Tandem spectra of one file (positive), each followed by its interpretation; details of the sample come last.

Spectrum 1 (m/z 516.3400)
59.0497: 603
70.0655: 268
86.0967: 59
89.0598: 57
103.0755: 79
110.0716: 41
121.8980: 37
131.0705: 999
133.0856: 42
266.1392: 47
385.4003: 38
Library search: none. No formula scored well. Low-mass fragments fit 131.0705 C6H11O3+, 103.0755 C5H11O2+, 89.0598 C4H9O2+, 86.0967 C5H12N+, 70.0655 C4H8N+, 59.0497 C3H7O+. Observed at 3.9 min.

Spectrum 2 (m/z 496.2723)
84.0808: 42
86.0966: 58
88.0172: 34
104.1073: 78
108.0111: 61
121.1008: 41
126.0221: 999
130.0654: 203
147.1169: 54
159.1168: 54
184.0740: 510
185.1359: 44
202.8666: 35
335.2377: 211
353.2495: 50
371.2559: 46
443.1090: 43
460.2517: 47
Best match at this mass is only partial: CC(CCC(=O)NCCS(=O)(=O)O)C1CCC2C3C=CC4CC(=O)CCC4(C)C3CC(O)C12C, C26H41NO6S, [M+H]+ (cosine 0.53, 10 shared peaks). Candidate ion formulas, none certain: C26H42NO6S+ 0.83. If C26H42NO6S+: assigned ions: 460.2517 C26H38NO4S+, 353.2495 C24H33O2+, 335.2377 C24H31O+, 185.1359 C11H21S+, 159.1168 C12H15+, 147.1169 C11H15+, 130.0654 C9H8N+, 126.0221 C2H8NO3S+, 121.1008 C9H13+, 108.0111 C2H6NO2S+, 104.1073 C5H14NO+, 86.0966 C5H12N+, 84.0808 C5H10N+. Observed at 3.9 min.

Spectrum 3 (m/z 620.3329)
70.0657: 26
72.0811: 76 (C4H10N+)
84.0810: 33
86.0968: 56 (C5H12N+)
107.0491: 126 (C7H7O+)
112.1125: 21
129.1024: 24
137.0600: 32
149.0599: 25
205.1339: 20
206.1180: 999 (C12H16NO2+)
207.1209: 52
250.1425: 55
277.1913: 414 (C16H25N2O2+)
454.2704: 339 (C26H36N3O4+)
455.2654: 59
472.2813: 108 (C26H38N3O5+)
620.3350: 25 (C35H46N3O7+ precursor)
Tentative composition C35H46N3O7+. This scan alone may not settle the call. Observed at 3.8 min.

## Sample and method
Source: Mus musculus
Mass spectrometer: Q Exactive
Sample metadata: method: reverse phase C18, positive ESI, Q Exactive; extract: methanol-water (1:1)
Project: ABX 3D Mouse Plates 1-16
Tags: 3DMouse
Accession: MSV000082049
